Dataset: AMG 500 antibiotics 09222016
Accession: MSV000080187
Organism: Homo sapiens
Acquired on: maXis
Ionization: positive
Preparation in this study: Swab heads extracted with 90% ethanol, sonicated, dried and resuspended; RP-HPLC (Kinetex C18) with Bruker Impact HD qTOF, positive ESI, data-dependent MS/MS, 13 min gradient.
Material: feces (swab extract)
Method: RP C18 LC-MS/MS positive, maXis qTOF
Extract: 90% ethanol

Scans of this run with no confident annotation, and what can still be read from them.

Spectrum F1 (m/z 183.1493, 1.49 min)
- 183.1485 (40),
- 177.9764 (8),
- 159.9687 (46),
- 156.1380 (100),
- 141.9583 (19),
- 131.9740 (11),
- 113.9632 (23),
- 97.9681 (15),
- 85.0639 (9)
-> C10H19N2O+; most likely C10H18N2O as [M+H]+. No structure assigned.

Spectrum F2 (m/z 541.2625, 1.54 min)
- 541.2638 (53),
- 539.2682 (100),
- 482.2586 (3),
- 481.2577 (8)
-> Best ion formula, uncertain: C22H46KO12+. Another ion of the same compound would help confirm this. Much of the strong signal is not assigned to this ion.

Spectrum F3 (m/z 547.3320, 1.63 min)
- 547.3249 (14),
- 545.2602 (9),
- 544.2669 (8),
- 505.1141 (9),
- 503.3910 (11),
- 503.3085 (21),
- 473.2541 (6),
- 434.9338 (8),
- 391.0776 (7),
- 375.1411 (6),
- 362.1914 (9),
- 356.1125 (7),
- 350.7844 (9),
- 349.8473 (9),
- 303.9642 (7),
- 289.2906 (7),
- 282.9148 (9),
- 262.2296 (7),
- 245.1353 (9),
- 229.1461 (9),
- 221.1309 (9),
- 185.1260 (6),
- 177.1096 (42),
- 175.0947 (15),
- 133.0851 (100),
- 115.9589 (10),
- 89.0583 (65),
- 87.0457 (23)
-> [M+H]+ of C24H50O13, probably dodecaethylene glycol, OCCOCCOCCOCCOCCOCCOCCOCCOCCOCCOCCOCCO.

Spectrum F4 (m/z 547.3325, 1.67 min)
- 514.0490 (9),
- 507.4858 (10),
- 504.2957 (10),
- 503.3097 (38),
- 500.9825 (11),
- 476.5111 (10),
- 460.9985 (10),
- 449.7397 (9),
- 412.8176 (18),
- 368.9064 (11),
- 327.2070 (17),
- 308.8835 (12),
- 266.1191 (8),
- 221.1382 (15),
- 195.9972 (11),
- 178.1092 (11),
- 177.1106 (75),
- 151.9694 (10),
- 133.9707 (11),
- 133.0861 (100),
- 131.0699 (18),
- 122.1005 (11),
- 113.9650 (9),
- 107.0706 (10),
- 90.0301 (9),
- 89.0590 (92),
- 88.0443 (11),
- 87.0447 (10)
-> [M+H]+ of C24H50O13, probably dodecaethylene glycol, OCCOCCOCCOCCOCCOCCOCCOCCOCCOCCOCCOCCO.

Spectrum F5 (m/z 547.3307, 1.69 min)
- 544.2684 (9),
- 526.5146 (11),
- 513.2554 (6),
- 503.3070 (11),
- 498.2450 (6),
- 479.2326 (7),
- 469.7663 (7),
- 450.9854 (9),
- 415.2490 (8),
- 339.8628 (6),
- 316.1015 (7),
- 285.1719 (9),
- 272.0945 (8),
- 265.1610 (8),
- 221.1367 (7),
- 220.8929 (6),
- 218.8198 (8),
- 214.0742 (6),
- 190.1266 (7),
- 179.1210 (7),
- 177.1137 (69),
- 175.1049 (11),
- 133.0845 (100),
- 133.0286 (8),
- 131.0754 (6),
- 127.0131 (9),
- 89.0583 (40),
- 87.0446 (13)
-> Best ion formula, uncertain: C24H51O13+. This scan alone may not settle the call.

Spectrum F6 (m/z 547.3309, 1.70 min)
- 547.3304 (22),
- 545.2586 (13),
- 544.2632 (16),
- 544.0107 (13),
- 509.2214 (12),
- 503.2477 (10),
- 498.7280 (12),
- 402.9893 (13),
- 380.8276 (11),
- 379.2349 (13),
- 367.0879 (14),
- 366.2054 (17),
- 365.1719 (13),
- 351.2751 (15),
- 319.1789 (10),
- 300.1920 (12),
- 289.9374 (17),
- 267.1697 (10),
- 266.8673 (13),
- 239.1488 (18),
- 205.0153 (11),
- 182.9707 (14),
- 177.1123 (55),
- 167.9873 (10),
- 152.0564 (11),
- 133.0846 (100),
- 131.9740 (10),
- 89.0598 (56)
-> Best ion formula, uncertain: C24H51O13+.

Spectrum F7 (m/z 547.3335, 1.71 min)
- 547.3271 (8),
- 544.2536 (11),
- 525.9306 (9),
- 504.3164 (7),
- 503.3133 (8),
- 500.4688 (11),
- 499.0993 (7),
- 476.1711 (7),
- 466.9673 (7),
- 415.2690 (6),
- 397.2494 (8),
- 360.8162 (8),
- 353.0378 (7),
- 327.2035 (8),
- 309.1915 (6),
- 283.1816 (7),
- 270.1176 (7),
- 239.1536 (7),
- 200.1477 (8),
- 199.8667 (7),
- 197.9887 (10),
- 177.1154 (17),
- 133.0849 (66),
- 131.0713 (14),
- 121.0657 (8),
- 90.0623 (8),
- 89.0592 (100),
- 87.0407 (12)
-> [M+H]+ of C24H50O13, probably dodecaethylene glycol, OCCOCCOCCOCCOCCOCCOCCOCCOCCOCCOCCOCCO. Estimated probability 0.82.
Chance of each structure for C24H50O13 [M+H]+: dodecaethylene glycol, OCCOCCOCCOCCOCCOCCOCCOCCOCCOCCOCCOCCO, p=82%; OCCOCCOCCOCCOCCOCCCCOCCOCCOCCOCCOCCOO, p=8%; something else, p=10%
Fragment ions: 89.0592 C4H9O2+ from *CCOCCO; 121.0657 C8H9O+; 133.0849 C6H13O3+ from *CCOCCOCCO; 309.1915 C14H29O7+ from *CCOCCOCCOCCOCCOCCOCCO; 415.2690 C22H39O7+; 547.3271 C24H51O13+ precursor

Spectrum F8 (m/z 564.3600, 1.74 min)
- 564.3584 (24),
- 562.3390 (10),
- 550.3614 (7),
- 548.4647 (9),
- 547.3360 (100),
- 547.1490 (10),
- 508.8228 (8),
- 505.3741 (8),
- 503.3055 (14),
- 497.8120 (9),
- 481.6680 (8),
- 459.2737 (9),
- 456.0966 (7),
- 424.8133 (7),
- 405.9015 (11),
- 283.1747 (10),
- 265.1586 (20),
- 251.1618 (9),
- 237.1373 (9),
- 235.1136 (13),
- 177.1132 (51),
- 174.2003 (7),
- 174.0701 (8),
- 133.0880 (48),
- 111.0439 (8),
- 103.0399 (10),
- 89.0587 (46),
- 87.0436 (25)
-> The ion is C24H54NO13+. This scan alone may not settle the call.

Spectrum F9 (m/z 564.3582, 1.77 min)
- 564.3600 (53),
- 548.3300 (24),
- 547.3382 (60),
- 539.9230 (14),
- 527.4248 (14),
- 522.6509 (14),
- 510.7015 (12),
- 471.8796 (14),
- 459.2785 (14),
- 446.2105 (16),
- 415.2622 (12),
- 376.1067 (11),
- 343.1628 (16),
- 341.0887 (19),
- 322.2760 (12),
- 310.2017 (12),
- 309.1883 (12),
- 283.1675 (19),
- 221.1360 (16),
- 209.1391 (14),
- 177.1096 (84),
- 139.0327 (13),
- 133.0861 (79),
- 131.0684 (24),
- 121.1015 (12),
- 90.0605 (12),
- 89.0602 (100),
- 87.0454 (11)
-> The ion is C24H54NO13+.

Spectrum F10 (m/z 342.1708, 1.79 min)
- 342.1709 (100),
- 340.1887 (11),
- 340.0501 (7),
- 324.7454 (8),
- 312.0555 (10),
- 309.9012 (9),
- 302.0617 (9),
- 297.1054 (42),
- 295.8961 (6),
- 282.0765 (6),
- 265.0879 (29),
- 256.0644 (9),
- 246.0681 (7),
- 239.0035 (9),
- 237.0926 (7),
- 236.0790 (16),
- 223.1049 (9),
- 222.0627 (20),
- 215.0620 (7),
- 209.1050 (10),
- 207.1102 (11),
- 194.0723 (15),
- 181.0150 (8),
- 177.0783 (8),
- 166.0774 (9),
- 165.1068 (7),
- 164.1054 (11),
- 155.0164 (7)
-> Best ion formula, uncertain: C20H24NO4+.

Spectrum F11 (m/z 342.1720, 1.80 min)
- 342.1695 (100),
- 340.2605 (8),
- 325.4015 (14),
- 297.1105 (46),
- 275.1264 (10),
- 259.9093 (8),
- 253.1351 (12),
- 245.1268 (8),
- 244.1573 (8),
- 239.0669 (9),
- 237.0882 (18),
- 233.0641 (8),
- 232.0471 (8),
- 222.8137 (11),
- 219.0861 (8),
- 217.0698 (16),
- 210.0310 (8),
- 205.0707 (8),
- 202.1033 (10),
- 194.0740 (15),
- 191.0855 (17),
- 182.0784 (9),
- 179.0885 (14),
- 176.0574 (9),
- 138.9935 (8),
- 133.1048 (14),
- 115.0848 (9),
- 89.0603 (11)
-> The ion is C20H24NO4+. This scan alone may not settle the call.

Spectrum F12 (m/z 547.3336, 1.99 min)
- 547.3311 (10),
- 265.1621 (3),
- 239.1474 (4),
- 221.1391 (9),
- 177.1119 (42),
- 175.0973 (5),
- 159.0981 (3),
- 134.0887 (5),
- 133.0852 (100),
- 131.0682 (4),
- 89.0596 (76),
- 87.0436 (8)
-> [M+H]+ of C24H50O13; best candidate, uncertain: dodecaethylene glycol, OCCOCCOCCOCCOCCOCCOCCOCCOCCOCCOCCOCCO. Estimated probability 0.69.
Chance of each structure for C24H50O13 [M+H]+: dodecaethylene glycol, OCCOCCOCCOCCOCCOCCOCCOCCOCCOCCOCCOCCO, p=69%; something else, p=31%
Fragment ions: 87.0436 C4H7O2+; 89.0596 C4H9O2+; 133.0852 C6H13O3+; 175.0973 C8H15O4+; 177.1119 C8H17O4+; 221.1391 C10H21O5+; 547.3311 C24H51O13+ precursor

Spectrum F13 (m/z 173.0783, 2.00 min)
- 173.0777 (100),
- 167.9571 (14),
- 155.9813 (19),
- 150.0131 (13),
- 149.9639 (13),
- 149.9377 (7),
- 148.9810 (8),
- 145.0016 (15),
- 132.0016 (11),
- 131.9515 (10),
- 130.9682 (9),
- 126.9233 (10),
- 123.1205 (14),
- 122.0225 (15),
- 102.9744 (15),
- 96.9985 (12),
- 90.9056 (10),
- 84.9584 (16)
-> Likely inorganic or metal-containing ion. This scan alone may not settle the call. Estimated probability 0.69.

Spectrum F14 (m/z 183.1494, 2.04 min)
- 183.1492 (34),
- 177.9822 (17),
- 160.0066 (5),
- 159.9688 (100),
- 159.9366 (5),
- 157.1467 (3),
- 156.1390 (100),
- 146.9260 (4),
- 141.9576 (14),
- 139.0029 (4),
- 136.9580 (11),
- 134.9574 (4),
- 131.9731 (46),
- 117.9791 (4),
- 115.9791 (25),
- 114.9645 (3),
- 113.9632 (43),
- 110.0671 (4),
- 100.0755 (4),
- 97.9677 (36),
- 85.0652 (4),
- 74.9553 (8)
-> C10H19N2O+; most likely C10H18N2O as [M+H]+. No structure assigned. Much of the strong signal is not assigned to this ion.

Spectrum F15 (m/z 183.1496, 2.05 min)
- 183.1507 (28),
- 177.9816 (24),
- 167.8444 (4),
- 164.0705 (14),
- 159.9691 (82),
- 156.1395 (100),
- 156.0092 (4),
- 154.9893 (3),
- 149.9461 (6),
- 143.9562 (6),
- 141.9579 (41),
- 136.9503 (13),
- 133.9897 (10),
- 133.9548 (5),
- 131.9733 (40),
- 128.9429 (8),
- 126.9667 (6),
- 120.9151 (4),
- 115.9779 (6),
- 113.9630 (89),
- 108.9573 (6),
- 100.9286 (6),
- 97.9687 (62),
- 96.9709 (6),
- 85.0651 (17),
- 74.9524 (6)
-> Best ion formula, uncertain: C10H19N2O+. This scan alone may not settle the call. Much of the strong signal is not assigned to this ion.

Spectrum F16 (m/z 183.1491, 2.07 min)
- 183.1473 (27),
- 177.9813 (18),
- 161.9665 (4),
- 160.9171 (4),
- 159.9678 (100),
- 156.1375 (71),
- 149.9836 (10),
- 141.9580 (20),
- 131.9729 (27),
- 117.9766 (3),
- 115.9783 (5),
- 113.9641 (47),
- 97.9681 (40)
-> C10H19N2O+; most likely C10H18N2O as [M+H]+. No structure assigned. Much of the strong signal is not assigned to this ion.

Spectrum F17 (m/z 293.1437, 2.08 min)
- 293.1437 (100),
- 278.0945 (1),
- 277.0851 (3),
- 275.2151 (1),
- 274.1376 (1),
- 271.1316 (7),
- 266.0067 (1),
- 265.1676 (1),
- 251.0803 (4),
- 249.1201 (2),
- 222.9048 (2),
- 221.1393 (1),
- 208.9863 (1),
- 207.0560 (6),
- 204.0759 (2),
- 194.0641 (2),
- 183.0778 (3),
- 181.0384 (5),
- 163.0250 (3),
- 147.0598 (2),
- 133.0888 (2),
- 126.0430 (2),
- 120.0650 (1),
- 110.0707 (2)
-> Fragments with one fitting formula: 120.0650 C4H10NO3+, 110.0707 C5H8N3+.

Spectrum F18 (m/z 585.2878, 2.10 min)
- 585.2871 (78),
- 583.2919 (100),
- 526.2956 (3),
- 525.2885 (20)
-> Best ion formula, uncertain: C24H50KO13+. Another ion of the same compound would help confirm this.

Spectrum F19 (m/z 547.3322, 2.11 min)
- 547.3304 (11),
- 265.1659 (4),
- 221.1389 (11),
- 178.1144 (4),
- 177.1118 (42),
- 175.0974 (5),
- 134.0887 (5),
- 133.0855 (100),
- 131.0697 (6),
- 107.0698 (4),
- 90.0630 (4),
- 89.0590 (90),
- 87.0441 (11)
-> [M+H]+ of C24H50O13, probably dodecaethylene glycol, OCCOCCOCCOCCOCCOCCOCCOCCOCCOCCOCCOCCO. Likely class: Organooxygen compounds. Estimated probability 0.71.
Chance of each structure for C24H50O13 [M+H]+: dodecaethylene glycol, OCCOCCOCCOCCOCCOCCOCCOCCOCCOCCOCCOCCO, p=71%; something else, p=29%
Fragment ions: 87.0441 C4H7O2+; 89.0590 C4H9O2+ from *CCOCCO; 131.0697 C6H11O3+; 133.0855 C6H13O3+ from *CCOCCOCCO; 175.0974 C8H15O4+; 177.1118 C8H17O4+ from *CCOCCOCCOCCO; 221.1389 C10H21O5+ from *CCOCCOCCOCCOCCO; 265.1659 C12H25O6+ from *CCOCCOCCOCCOCCOCCO; 547.3304 C24H51O13+ precursor
